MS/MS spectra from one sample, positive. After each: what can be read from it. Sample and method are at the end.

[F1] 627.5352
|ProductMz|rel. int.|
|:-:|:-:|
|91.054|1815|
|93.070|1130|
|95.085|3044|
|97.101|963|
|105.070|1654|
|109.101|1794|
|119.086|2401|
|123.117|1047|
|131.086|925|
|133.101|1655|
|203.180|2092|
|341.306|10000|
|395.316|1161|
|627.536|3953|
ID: Ion formula probably C41H71O4+. Elutes at 1015 s.
Peak formulas, by exact mass: 91.054 C7H7+; 93.070 C7H9+; 95.085 C7H11+; 97.101 C7H13+; 105.070 C8H9+; 109.101 C8H13+; 119.086 C9H11+; 123.117 C9H15+; 131.086 C10H11+; 133.101 C10H13+; 203.180 C15H23+; 341.306 C21H41O3+; 395.316 C24H43O4+; 627.536 precursor

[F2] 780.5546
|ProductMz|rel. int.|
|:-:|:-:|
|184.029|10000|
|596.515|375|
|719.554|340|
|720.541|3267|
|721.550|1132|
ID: Ion formula probably C44H79NO8P+. Confidence 0.74. Elutes at 1022 s.
Peak formulas, by exact mass: 184.029 C8H9O3P+•

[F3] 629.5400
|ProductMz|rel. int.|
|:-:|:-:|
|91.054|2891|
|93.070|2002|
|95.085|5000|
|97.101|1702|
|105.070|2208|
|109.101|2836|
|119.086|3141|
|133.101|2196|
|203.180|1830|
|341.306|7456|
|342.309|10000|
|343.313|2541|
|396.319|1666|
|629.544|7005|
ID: Ion formula probably C41H71O4+. What was isolated is the M+2 isotope of that ion. Confidence 0.66. Elutes at 1022 s.

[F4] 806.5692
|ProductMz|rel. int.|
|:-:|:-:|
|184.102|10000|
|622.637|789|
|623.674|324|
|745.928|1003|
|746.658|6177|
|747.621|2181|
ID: A weak lead: PC 38:6, C46H81NO8P, [M]+. Confidence 0.60. Elutes at 1069 s.

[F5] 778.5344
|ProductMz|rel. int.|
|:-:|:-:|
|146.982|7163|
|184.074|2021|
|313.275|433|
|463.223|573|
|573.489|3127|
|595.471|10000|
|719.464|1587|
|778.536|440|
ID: Ion formula probably C42H78NNaO8P+. Class: Glycerophospholipids. Confidence 0.51. Elutes at 1078 s.
Peak formulas, by exact mass: 146.982 C2H5NaO4P+; 313.275 C19H37O3+; 463.223 C23H37NaO6P+; 719.464 C39H69NaO8P+; 778.536 precursor

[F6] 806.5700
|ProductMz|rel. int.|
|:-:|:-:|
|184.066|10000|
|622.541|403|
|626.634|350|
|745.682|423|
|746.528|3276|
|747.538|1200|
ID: Ion formula probably C46H81NO8P+. This scan alone may not settle the call. Confidence 0.89. Elutes at 1081 s.
Peak formulas, by exact mass: 622.541 C38H72NO5+; 746.528 C44H75O7P+•

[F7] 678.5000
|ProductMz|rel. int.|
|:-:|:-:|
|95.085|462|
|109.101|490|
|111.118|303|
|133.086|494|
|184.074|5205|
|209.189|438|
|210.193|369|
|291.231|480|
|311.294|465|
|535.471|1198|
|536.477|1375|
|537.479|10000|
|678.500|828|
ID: Ion formula probably C36H71NO8P+. What was isolated is the M+2 isotope of that ion. Confidence 0.51. Elutes at 1084 s.

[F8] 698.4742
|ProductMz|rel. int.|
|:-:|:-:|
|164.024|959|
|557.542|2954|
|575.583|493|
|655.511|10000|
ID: The ion is C36H70NNaO8P+. This scan alone may not settle the call. Some main peaks are unassigned, so the spectrum may be mixed. Elutes at 1086 s.

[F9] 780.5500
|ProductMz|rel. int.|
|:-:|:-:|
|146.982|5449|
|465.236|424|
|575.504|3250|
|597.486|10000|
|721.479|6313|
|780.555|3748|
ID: Ion C42H80NNaO8P+, likely [M+Na]+ of C42H80NO8P; structure open. Confidence 0.83. Elutes at 1136 s.
Peak formulas, by exact mass: 146.982 C2H5NaO4P+; 465.236 C23H39NaO6P+; 721.479 C39H71NaO8P+; 780.555 precursor

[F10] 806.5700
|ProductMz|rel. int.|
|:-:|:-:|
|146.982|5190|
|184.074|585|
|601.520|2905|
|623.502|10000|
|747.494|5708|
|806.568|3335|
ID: Probably PC 36:3, C44H82NO8P, as [M+Na]+. Confidence 0.84. Elutes at 1148 s.
Peak formulas, by exact mass: 146.982 C2H5NaO4P+; 747.494 C41H73NaO8P+; 806.568 precursor

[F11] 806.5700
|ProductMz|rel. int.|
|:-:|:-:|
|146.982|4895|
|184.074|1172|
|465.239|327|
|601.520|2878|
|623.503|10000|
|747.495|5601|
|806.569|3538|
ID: Probably PC 36:3, C44H82NO8P, as [M+Na]+. Confidence 0.84. Elutes at 1157 s.
Peak formulas, by exact mass: 146.982 C2H5NaO4P+; 747.495 C41H73NaO8P+; 806.569 precursor

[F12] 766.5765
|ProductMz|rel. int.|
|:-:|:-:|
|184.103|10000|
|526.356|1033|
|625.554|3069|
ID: Ion formula probably C44H81NO7P+. This scan alone may not settle the call. Some main peaks are unassigned, so the spectrum may be mixed. Elutes at 1178 s.

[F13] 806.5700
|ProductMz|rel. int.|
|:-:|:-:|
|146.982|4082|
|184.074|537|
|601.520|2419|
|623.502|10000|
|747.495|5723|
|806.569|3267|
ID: Probably PC 36:3, C44H82NO8P, as [M+Na]+. Confidence 0.84. Elutes at 1178 s.
Peak formulas, by exact mass: 146.982 C2H5NaO4P+; 747.495 C41H73NaO8P+; 806.569 precursor

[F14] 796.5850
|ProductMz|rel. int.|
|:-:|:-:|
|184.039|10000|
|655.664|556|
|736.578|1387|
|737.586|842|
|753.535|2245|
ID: A weak lead: PE 40:4, C45H82NO8P, [M+H]+. This scan alone may not settle the call. Confidence 0.68. Elutes at 1190 s.
Peak formulas, by exact mass: 184.039 C11H6NO2+; 736.578 C44H81O6P+•; 737.586 C44H82O6P+; 753.535 C42H76NO8P+•

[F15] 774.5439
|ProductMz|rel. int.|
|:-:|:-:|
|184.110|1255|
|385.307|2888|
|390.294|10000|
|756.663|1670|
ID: Ion formula probably C45H77NO7P+. This scan alone may not settle the call. Confidence 0.83. Elutes at 1192 s.
Peak formulas, by exact mass: 184.110 C6H19NO3P+

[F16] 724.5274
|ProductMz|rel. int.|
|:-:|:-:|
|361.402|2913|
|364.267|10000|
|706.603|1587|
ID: Ion formula probably C41H75NO7P+. Elutes at 1211 s.

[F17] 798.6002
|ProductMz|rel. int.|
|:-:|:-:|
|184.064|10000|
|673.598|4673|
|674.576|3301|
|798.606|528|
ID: Ion formula probably C45H85NO8P+. Elutes at 1212 s.
Peak formulas, by exact mass: 674.576 C42H76NO5+; 798.606 precursor

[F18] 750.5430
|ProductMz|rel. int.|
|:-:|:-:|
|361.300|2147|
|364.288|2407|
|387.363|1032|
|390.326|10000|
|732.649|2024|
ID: Ion formula probably C43H77NO7P+. This scan alone may not settle the call. Confidence 0.77. Elutes at 1223 s.
Peak formulas, by exact mass: 361.300 C23H39NO2+•; 387.363 C27H47O+

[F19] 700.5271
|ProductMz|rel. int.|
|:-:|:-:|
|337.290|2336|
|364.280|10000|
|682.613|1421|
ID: Ion formula probably C39H75NO7P+. This scan alone may not settle the call. Elutes at 1231 s.

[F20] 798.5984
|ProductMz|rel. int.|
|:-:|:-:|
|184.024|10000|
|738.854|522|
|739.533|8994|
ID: Ion C45H85NO8P+, likely [M+H]+ of C45H84NO8P; structure open. This scan alone may not settle the call. Confidence 0.77. Elutes at 1235 s.
Peak formulas, by exact mass: 184.024 C7H6NO5+; 739.533 C42H76O8P+

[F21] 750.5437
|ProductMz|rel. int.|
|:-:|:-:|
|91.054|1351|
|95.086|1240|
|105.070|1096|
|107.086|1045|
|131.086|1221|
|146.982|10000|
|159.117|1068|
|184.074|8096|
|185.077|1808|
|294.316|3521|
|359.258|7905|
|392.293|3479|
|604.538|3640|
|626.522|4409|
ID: The ion is C43H77NO7P+. Confidence 0.97. Elutes at 1254 s.
Peak formulas, by exact mass: 91.054 C7H7+; 95.086 C7H11+; 105.070 C8H9+; 107.086 C8H11+; 131.086 C10H11+; 159.117 C12H15+; 184.074 C5H15NO4P+; 294.316 C20H40N+; 359.258 C23H35O3+

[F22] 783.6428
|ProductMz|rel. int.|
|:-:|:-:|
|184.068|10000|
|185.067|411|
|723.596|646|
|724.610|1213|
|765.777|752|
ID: Ion formula probably C45H88N2O6P+. Elutes at 1260 s.

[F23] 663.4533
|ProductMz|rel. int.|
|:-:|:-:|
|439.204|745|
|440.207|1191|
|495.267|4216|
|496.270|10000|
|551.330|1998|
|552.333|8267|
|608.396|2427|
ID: Likely Tris(2,4-di-tert-butylphenyl)phosphate, CC(C)(C)c1ccc(OP(=O)(Oc2ccc(C(C)(C)C)cc2C(C)(C)C)Oc2ccc(C(C)(C)C)cc2C(C)(C)C)c(C(C)(C)C)c1 (C42H63O4P, [M+H]+). Elutes at 1268 s.

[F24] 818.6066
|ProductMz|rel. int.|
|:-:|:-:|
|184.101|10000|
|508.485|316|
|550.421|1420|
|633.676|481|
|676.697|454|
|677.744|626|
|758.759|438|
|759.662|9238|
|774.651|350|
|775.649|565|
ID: Probably PC O-40:7, C48H84NO7P, as [M+H]+. This scan alone may not settle the call. Confidence 0.75. Elutes at 1273 s.
Peak formulas, by exact mass: 550.421 C29H61NO6P+

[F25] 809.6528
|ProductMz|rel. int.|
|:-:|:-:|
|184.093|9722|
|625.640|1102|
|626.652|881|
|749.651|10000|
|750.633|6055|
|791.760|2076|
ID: Ion formula probably C47H90N2O6P+. This scan alone may not settle the call. Elutes at 1275 s.

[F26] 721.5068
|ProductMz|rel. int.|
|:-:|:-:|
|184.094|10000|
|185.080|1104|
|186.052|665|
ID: Ion formula probably C38H73O12+. This scan alone may not settle the call. Some main peaks are unassigned, so the spectrum may be mixed. Elutes at 1277 s.

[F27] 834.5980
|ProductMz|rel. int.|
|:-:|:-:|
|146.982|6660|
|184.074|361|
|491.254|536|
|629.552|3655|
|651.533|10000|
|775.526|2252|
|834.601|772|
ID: Ion formula probably C46H86NNaO8P+. Confidence 0.59. Elutes at 1287 s.
Peak formulas, by exact mass: 146.982 C2H5NaO4P+; 491.254 C25H41NaO6P+; 775.526 C43H77NaO8P+; 834.601 precursor

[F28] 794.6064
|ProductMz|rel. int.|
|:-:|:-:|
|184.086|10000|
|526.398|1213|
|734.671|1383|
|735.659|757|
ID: Ion formula probably C46H85NO7P+. This scan alone may not settle the call. Confidence 0.65. Elutes at 1288 s.

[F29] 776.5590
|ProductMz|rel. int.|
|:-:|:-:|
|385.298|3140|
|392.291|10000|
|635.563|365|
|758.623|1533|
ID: Ion formula probably C45H79NO7P+. Confidence 0.81. Elutes at 1289 s.
Peak formulas, by exact mass: 385.298 C25H39NO2+•; 392.291 C20H43NO4P+

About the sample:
Sample origin: Homo sapiens
Acquired on: LTQ Velos ETD
Run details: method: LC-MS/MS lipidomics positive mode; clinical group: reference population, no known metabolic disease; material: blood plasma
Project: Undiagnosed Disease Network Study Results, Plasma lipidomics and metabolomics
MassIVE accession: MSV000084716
